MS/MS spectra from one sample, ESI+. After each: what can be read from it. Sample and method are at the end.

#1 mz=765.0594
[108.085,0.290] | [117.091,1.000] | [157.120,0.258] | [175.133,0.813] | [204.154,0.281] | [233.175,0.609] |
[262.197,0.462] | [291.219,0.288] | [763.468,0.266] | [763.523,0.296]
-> Fragments with one fitting formula: 117.091 C6H13O2+. No confident formula. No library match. Retention 8.6 min.

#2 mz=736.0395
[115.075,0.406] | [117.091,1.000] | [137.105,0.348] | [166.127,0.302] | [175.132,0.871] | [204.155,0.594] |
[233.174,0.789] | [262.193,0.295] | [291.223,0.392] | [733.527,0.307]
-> Fragments with one fitting formula: 117.091 C6H13O2+, 115.075 C6H11O2+. No confident formula. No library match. Retention 8.4 min.

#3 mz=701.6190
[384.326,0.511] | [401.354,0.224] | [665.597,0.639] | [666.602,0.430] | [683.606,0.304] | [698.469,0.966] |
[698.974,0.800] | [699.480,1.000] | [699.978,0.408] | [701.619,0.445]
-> Best ion formula, uncertain: C44H81N2O4+. Much of the strong signal is not assigned to this ion. Retention 8.1 min.

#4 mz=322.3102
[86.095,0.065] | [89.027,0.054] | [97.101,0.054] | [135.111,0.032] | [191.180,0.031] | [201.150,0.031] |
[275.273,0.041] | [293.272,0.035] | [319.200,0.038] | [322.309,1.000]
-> Best ion formula, uncertain: C21H40NO+. A better scan would help confirm this. Retention 8.1 min.

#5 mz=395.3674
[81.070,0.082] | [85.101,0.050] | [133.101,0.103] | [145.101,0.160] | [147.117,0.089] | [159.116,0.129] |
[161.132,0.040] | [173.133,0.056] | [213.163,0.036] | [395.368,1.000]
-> Best ion formula, uncertain: C29H47+. Likely class: Steroids and steroid derivatives. Confidence 0.88. Retention 8.3 min.
Peak formulas, by exact mass: 81.070 C6H9+; 85.101 C6H13+; 133.101 C10H13+; 145.101 C11H13+; 147.117 C11H15+; 159.116 C12H15+; 161.132 C12H17+; 173.133 C13H17+; 213.163 C16H21+; 395.368 C29H47+ precursor
Possible structures (probability): Ikshusterol, CCC(CCC(C)C1CCC2C3C(O)C=C4CC(O)CCC4(C)C3CCC12C)C(C)C as [M+H-2H2O]+ 0.19; Stigmast-4-ene-3,6-diol, CCC(CCC(C)C1CCC2C3CC(O)C4=CC(O)CCC4(C)C3CCC12C)C(C)C as [M+H-2H2O]+ 0.04; CCC(CCC(C)C1CCC2C3C=CC4=CC=CCC4(C)C3CCC12C)C(C)C as [M+H]+ 0.04; something else 0.73

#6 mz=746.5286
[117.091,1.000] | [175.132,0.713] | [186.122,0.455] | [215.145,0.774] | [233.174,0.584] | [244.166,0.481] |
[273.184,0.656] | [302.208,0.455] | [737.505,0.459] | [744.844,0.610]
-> Fragments with one fitting formula: 117.091 C6H13O2+. No confident formula. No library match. Retention 8.4 min.

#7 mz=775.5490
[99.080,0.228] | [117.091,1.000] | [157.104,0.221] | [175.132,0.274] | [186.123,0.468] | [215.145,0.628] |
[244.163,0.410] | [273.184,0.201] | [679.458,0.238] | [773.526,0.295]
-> Fragments with one fitting formula: 117.091 C6H13O2+, 99.080 C6H11O+. No confident formula. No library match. Retention 8.5 min.

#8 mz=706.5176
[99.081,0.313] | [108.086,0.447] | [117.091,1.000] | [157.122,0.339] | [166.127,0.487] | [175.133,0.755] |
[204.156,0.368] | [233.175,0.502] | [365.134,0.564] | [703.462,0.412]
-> Fragments with one fitting formula: 157.122 C9H17O2+, 117.091 C6H13O2+. No confident formula. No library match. Retention 8.2 min.

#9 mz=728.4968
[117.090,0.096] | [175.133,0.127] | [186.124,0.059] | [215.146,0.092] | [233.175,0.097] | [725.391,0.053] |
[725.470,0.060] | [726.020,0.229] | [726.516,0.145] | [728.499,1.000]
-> Fragments with one fitting formula: 117.090 C6H13O2+. No confident formula. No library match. Retention 8.2 min.

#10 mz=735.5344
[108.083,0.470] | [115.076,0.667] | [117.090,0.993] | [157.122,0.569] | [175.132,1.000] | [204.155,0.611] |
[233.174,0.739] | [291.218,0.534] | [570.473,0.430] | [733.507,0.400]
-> Fragments with one fitting formula: 157.122 C9H17O2+, 117.090 C6H13O2+, 115.076 C6H11O2+. No confident formula. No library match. Retention 8.4 min.

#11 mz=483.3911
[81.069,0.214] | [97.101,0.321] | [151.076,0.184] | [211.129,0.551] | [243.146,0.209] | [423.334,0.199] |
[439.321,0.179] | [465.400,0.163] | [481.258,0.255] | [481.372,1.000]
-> Fragments with one fitting formula: 97.101 C7H13+. No confident formula. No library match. Retention 8.3 min.

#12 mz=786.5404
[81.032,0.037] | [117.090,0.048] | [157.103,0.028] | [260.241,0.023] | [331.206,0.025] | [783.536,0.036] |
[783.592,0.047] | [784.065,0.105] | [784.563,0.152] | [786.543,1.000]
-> Best ion formula, uncertain: C46H77NO7P+. A better scan would help confirm this. Retention 8.5 min.

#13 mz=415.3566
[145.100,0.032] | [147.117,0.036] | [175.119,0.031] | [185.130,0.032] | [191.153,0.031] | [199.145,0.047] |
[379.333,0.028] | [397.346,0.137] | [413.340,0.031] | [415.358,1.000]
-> Composition C28H47O2+; not identified further. Retention 8.2 min.

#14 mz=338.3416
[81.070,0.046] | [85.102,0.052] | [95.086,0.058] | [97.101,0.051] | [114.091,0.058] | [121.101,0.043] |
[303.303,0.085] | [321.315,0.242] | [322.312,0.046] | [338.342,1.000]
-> Likely the lipid FA 22:1 amide (C22H43NO, [M+H]+). Confidence 0.77. Retention 8.3 min.
Peak formulas, by exact mass: 81.070 C6H9+; 85.102 C6H13+; 95.086 C7H11+; 97.101 C7H13+; 114.091 C6H12NO+; 121.101 C9H13+; 321.315 C22H41O+ loss of NH3; 338.342 C22H44NO+ precursor

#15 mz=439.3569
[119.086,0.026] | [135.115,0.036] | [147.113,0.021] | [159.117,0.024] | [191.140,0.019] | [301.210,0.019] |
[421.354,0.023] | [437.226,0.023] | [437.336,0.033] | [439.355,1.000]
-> Best ion formula, uncertain: C30H47O2+. Retention 8.2 min.

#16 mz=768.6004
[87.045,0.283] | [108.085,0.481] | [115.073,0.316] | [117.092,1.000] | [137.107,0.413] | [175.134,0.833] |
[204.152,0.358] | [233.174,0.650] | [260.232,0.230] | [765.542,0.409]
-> Best ion formula, uncertain: C44H82NO9+. A better scan would help confirm this. Retention 8.6 min.

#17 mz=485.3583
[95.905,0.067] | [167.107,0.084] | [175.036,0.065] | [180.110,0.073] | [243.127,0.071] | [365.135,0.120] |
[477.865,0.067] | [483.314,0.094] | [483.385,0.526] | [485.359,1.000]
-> Best ion formula, uncertain: C29H50NaO4+. This ion alone may not settle the call. Retention 8.5 min.

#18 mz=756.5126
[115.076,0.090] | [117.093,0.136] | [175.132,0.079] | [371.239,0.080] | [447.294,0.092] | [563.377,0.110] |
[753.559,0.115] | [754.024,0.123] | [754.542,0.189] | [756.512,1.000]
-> Best ion formula, uncertain: C41H71N3NaO8+. This ion alone may not settle the call. Confidence 0.64. Retention 8.5 min.
Peak formulas, by exact mass: 115.076 C6H11O2+; 175.132 C9H19O3+; 371.239 C18H36NaO6+; 447.294 C23H43O8+; 563.377 C30H54NNaO7+•; 756.512 C41H71N3NaO8+ precursor

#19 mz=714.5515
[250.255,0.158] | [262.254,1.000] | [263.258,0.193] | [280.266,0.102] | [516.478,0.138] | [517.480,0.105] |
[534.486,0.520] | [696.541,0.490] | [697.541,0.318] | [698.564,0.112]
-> Composition C40H76NO9+; not identified further. A better scan would help confirm this. Retention 8.5 min.

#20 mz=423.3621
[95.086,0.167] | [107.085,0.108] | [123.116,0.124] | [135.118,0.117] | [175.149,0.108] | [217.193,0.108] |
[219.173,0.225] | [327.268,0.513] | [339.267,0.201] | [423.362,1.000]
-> C30H47O+; most likely C30H46O as [M+H]+. No structure assigned. Confidence 0.83. Retention 8.3 min.
Peak formulas, by exact mass: 95.086 C7H11+; 107.085 C8H11+; 123.116 C9H15+; 219.173 C15H23O+; 327.268 C23H35O+ loss of C7H12; 339.267 C24H35O+ loss of C6H12; 423.362 C30H47O+ precursor

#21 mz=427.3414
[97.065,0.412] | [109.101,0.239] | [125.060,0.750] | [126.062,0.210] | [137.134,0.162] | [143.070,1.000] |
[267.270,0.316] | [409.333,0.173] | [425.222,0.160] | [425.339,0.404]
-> Best ion formula, uncertain: C25H47O5+. Confidence 0.90. Retention 8.2 min.
Peak formulas, by exact mass: 97.065 C6H9O+; 109.101 C8H13+; 125.060 C7H9O2+; 143.070 C7H11O3+

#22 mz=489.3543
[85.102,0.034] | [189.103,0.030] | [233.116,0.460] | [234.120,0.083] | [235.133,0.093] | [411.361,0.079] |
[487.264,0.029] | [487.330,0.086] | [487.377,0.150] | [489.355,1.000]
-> Composition C28H50NaO5+; not identified further. A better scan would help confirm this. Retention 8.3 min.

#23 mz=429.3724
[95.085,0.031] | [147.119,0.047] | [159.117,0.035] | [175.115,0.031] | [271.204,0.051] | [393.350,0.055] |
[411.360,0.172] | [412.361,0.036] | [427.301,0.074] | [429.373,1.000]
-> Composition C29H49O2+; not identified further. Retention 8.5 min.

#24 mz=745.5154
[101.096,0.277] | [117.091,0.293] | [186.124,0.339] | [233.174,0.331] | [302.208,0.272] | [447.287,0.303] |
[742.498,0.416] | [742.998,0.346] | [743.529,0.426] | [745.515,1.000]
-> Fragments with one fitting formula: 117.091 C6H13O2+, 101.096 C6H13O+. No confident formula. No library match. Retention 8.5 min.

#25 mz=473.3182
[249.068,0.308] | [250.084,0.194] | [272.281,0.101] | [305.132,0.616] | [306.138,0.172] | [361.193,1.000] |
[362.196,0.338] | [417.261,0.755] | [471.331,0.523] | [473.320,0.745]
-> No confident formula. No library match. Retention 8.3 min.

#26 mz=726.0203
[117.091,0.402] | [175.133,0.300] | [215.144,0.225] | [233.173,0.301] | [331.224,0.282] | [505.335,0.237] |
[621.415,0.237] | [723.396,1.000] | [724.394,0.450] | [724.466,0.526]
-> Fragments with one fitting formula: 117.091 C6H13O2+. No confident formula. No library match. Retention 8.2 min.

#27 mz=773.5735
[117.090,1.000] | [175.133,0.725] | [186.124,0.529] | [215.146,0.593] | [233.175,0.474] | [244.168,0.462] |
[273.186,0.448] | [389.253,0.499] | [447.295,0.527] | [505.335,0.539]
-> No confident formula. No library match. Retention 8.6 min.

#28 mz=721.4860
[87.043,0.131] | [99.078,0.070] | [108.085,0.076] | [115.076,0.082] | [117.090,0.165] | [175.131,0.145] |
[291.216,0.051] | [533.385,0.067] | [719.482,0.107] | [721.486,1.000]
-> Best ion formula, uncertain: C39H70NaO10+. A better scan would help confirm this. Retention 8.5 min.

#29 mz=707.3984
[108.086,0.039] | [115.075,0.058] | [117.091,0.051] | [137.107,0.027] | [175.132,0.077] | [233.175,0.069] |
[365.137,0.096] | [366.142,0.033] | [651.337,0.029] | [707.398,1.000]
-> Fragments with one fitting formula: 137.107 C8H13N2+, 117.091 C6H13O2+, 115.075 C6H11O2+. No confident formula. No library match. Retention 8.3 min.

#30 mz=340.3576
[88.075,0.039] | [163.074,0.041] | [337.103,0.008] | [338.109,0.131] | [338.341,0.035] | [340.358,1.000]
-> Best ion formula, uncertain: C22H46NO+. Retention 8.6 min.

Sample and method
Species: Homo sapiens
Instrument: maXis
Material: feces
Data set: Danone fermentation study
